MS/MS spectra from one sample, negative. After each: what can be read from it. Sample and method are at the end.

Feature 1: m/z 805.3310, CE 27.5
59.014 : 34 C2H3O2- / 71.014 : 13 C3H3O2- / 89.025 : 10 C3H5O3- / 101.025 : 8 C4H5O3- / 106.067 : 5 C7H8N- / 113.025 : 4 C5H5O3- / 120.082 : 12 C8H10N- / 122.061 : 14 C7H8NO- / 134.061 : 24 C8H8NO- / 135.045 : 4 C8H7O2- / 152.072 : 5 C8H10NO2- / 239.119 : 6 C15H15N2O- / 251.119 : 4 / 263.083 : 5 C16H11N2O2- / 264.090 : 8 / 265.098 : 7 C16H13N2O2- / 277.098 : 5 C17H13N2O2- / 279.114 : 17 C17H15N2O2- / 280.121 : 4 / 291.113 : 4 C18H15N2O2- / 323.104 : 4 C18H15N2O4- / 490.198 : 7 C27H28N3O6- / 650.234 : 6 / 651.246 : 13 C35H39O12- / 682.260 : 6 / 773.305 : 100 C40H45N4O12- (loss of CH4O) / 774.305 : 11 / 805.330 : 38 C41H49N4O13- precursor
-> [M-H]- of C41H50N4O13; a weak lead is C=CC1=C(C)C(Cc2[nH]c(C3c4[nH]c(Cc5[nH]c(C=O)c(C)c5CCOC5OC(CO)C(O)C(O)C5O)c(C)c4C(=O)C3C(=O)OC)c(CCC(=O)O)c2C)NC1=O or something close to it. Class: Tetrapyrroles and derivatives.
Possible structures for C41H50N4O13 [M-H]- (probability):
  0.62 C=CC1=C(C)C(Cc2[nH]c(C3c4[nH]c(Cc5[nH]c(C=O)c(C)c5CCOC5OC(CO)C(O)C(O)C5O)c(C)c4C(=O)C3C(=O)OC)c(CCC(=O)O)c2C)NC1=O
  0.38 none of these

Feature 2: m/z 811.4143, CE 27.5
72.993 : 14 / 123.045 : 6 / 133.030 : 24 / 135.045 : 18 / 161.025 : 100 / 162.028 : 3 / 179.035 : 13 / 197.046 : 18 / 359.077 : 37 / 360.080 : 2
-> Fragments with one fitting formula: 123.045 C7H7O2-, 72.993 C2HO3-.

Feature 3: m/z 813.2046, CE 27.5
72.993 : 49 C2HO3- / 95.050 : 5 C6H7O- / 97.066 : 4 C6H9O- / 105.035 : 9 C7H5O- / 109.030 : 11 C6H5O2- / 121.030 : 6 C7H5O2- / 123.045 : 16 C7H7O2- / 133.030 : 62 C8H5O2- / 134.033 : 4 / 135.045 : 31 C8H7O2- / 151.040 : 20 C8H7O3- / 161.025 : 100 C9H5O3- / 162.028 : 5 / 177.019 : 15 C9H5O4- / 178.024 : 5 / 179.035 : 26 C9H7O4- / 185.025 : 4 / 187.077 : 13 C12H11O2- / 219.103 : 12 C13H15O3- / 231.102 : 7 C14H15O3- / 275.092 : 6 C15H15O5- / 293.103 : 52 C15H17O6- / 294.106 : 4 / 313.072 : 7 C17H13O6- / 321.041 : 20 / 339.051 : 7 C18H11O7- / 455.135 : 39 C24H23O9- / 519.093 : 7 C27H19O11-
-> Best ion formula, uncertain: C42H37O17-.

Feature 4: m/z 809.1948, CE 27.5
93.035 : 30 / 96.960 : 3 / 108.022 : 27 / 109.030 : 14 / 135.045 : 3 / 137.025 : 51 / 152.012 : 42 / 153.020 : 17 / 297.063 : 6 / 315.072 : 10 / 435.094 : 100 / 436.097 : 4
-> Fragments with one fitting formula: 109.030 C6H5O2-, 93.035 C6H5O-. Often a marker: 93.035 (phenolate); isomers are possible.

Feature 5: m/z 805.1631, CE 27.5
72.993 : 7 C2HO3- / 96.960 : 4 / 109.030 : 6 C6H5O2- / 133.030 : 21 C8H5O2- / 134.038 : 8 / 135.045 : 100 C8H7O2- / 161.025 : 69 C9H5O3- / 179.035 : 77 C9H7O4- / 190.027 : 4 / 237.040 : 4 C11H9O6- / 243.067 : 7 C14H11O4- / 255.030 : 4 / 267.030 : 5 / 313.071 : 8 / 327.051 : 5 C17H11O7- / 343.084 : 9 C18H15O7- / 355.046 : 4 C18H11O8- / 369.063 : 5 C19H13O8- / 387.072 : 18 C19H15O9- / 389.090 : 8 / 405.083 : 6 C19H17O10- / 419.099 : 5 C20H19O10- / 431.061 : 10 C20H15O11- / 463.089 : 11 C21H19O12- / 481.099 : 5 C21H21O13- / 549.103 : 4 C28H21O12- / 569.130 : 19 C28H25O13- / 643.132 : 5 C30H27O16-
-> Best ion formula, uncertain: C39H33O19-.

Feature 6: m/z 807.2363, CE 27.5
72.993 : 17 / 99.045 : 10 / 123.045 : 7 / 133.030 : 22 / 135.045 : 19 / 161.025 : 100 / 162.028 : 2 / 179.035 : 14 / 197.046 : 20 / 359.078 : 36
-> Fragments with one fitting formula: 123.045 C7H7O2-, 99.045 C5H7O2-, 72.993 C2HO3-.

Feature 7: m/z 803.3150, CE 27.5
59.014 : 26 C2H3O2- / 71.014 : 9 C3H3O2- / 89.025 : 7 C3H5O3- / 101.025 : 5 C4H5O3- / 106.066 : 4 C7H8N- / 122.061 : 7 C7H8NO- / 132.046 : 2 / 134.061 : 22 C8H8NO- / 152.072 : 3 / 160.065 : 3 / 161.025 : 4 C9H5O3- / 213.104 : 14 C13H13N2O- / 239.119 : 6 C15H15N2O- / 241.135 : 7 C15H17N2O- / 251.120 : 2 / 285.125 : 18 C16H17N2O3- / 343.131 : 3 / 356.138 : 3 / 358.155 : 9 C22H20N3O2- / 384.133 : 3 / 398.151 : 3 / 400.165 : 9 / 412.166 : 8 / 727.301 : 7 C39H43N4O10- (loss of C2H4O3) / 744.288 : 2 / 771.289 : 100 C40H43N4O12- (loss of CH4O) / 772.292 : 23 / 803.319 : 18 C41H47N4O13- precursor
-> [M-H]- of C41H48N4O13; a weak lead is Ep-PxB-5, C=CC1=C(C)C(=Cc2[nH]c(C3c4[nH]c(Cc5[nH]c(C=O)c(C)c5CCOC5OC(CO)C(O)C(O)C5O)c(C)c4C(=O)C3C(=O)OC)c(CCC(=O)O)c2C)NC1=O or something close to it. Class: Tetrapyrroles and derivatives.
Possible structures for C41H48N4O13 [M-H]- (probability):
  0.51 Ep-PxB-5, C=CC1=C(C)C(=Cc2[nH]c(C3c4[nH]c(Cc5[nH]c(C=O)c(C)c5CCOC5OC(CO)C(O)C(O)C5O)c(C)c4C(=O)C3C(=O)OC)c(CCC(=O)O)c2C)NC1=O
  0.49 none of these

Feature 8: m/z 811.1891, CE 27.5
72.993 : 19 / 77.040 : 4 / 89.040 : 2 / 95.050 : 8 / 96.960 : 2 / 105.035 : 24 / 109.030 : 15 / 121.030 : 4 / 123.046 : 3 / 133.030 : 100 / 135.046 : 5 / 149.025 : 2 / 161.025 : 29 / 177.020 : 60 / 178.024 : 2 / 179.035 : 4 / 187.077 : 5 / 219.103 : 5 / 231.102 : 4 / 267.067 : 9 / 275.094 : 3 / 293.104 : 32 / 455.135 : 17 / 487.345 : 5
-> Fragments with one fitting formula: 109.030 C6H5O2-, 95.050 C6H7O-, 72.993 C2HO3-.

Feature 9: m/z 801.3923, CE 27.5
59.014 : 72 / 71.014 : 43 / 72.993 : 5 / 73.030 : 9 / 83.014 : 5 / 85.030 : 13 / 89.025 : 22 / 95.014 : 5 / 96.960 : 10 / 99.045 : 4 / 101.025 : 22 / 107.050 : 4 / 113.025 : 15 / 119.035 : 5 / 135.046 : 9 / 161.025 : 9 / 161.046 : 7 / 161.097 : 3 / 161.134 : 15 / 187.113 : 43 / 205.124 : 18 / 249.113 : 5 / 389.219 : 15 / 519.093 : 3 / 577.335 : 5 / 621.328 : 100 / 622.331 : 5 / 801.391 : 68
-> Fragments with one fitting formula: 161.134 C12H17-, 161.046 C6H9O5-, 113.025 C5H5O3-, 101.025 C4H5O3-, 95.014 C5H3O2-, 89.025 C3H5O3-, 85.030 C4H5O2-, 73.030 C3H5O2-, 71.014 C3H3O2-, 59.014 C2H3O2-. Often a marker: 113.025 (hexuronic acid or hexose fragment), 89.025 (lactate); isomers are possible.

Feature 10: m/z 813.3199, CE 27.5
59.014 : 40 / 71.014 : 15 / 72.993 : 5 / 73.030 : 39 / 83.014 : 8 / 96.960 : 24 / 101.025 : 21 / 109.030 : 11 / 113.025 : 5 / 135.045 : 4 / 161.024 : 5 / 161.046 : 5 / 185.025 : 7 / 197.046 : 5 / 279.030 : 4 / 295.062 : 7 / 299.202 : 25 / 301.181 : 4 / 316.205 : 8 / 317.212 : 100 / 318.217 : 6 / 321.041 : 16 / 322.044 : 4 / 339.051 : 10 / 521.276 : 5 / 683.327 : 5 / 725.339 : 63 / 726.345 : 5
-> Fragments with one fitting formula: 113.025 C5H5O3-, 109.030 C6H5O2-, 101.025 C4H5O3-, 83.014 C4H3O2-, 73.030 C3H5O2-, 71.014 C3H3O2-, 59.014 C2H3O2-.

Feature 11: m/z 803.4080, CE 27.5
59.014 : 15 C2H3O2- / 71.014 : 9 C3H3O2- / 89.025 : 9 C3H5O3- / 101.024 : 7 C4H5O3- / 113.025 : 5 C5H5O3- / 119.035 : 3 / 125.025 : 3 / 135.045 : 2 / 161.025 : 3 / 161.046 : 2 / 179.056 : 3 / 183.139 : 6 C11H19O2- / 211.134 : 100 C12H19O3- / 212.137 : 4 / 235.082 : 3 / 379.126 : 5 C15H23O11- / 397.136 : 21 C15H25O12- / 415.146 : 4 C15H27O13- / 591.265 : 3 / 609.280 : 5
-> Ion C39H63O17-, likely [M-H]- of C39H64O17; structure open.

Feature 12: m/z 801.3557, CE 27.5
59.014 : 100 C2H3O2- / 71.014 : 31 C3H3O2- / 73.030 : 16 C3H5O2- / 83.014 : 9 C4H3O2- / 85.030 : 17 C4H5O2- / 89.025 : 9 C3H5O3- / 96.960 : 64 / 101.025 : 30 C4H5O3- / 109.030 : 6 C6H5O2- / 113.025 : 17 C5H5O3- / 119.035 : 5 C4H7O4- / 125.025 : 6 C6H5O3- / 131.035 : 6 C5H7O4- / 143.035 : 6 C6H7O4- / 161.025 : 4 C9H5O3- / 161.046 : 16 C6H9O5- / 179.056 : 16 C6H11O6- / 185.025 : 4 / 203.056 : 13 C8H11O6- / 221.067 : 15 C8H13O7- / 263.077 : 16 C10H15O8- / 305.088 : 5 C12H17O9- / 321.040 : 7 / 339.052 : 5 C18H11O7- / 629.352 : 5 / 671.365 : 34 C34H55O13- / 672.373 : 4 / 713.375 : 15 C36H57O14- (loss of C2O4)
-> Best ion formula, uncertain: C38H57O18-.

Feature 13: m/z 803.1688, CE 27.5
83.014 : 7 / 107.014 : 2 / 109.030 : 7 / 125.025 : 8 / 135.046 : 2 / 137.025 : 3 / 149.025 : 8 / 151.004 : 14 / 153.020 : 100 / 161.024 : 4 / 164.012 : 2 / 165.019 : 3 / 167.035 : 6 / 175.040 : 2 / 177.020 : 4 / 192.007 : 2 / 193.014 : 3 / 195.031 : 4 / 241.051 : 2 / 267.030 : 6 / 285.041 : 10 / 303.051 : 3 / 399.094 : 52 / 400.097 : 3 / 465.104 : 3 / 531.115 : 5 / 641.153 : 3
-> Fragments with one fitting formula: 125.025 C6H5O3-, 109.030 C6H5O2-, 83.014 C4H3O2-.

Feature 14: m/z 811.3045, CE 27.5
59.014 : 26 C2H3O2- / 71.014 : 13 C3H3O2- / 72.993 : 4 / 73.030 : 7 C3H5O2- / 83.014 : 4 / 85.030 : 7 C4H5O2- / 96.960 : 4 / 99.009 : 4 / 101.024 : 5 C4H5O3- / 105.035 : 7 C7H5O- / 109.030 : 7 C6H5O2- / 113.024 : 4 C5H5O3- / 133.030 : 38 C8H5O2- / 135.045 : 6 C8H7O2- / 161.025 : 19 C9H5O3- / 177.019 : 22 C9H5O4- / 179.035 : 4 C9H7O4- / 283.171 : 4 / 297.186 : 14 C20H25O2- / 315.197 : 26 C20H27O3- / 459.238 : 8 C26H35O7- / 477.250 : 19 C26H37O8- / 519.262 : 17 C28H39O9- / 621.285 : 3 / 663.303 : 17 C34H47O13- / 681.314 : 24 C34H49O14- / 723.324 : 100 C36H51O15- (loss of C2O4) / 724.323 : 8
-> Ion C38H51O19-, likely [M-H]- of C38H52O19; structure open.

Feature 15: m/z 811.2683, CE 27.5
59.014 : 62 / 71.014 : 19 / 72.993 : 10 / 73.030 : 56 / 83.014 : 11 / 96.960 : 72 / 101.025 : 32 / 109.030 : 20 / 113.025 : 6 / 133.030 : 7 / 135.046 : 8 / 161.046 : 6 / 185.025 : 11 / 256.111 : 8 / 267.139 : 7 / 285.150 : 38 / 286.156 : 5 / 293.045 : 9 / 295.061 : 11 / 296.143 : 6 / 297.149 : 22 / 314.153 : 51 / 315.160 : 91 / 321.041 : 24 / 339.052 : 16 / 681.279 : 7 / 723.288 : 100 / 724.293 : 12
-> Fragments with one fitting formula: 161.046 C6H9O5-, 113.025 C5H5O3-, 109.030 C6H5O2-, 101.025 C4H5O3-, 83.014 C4H3O2-, 73.030 C3H5O2-, 72.993 C2HO3-, 71.014 C3H3O2-, 59.014 C2H3O2-.
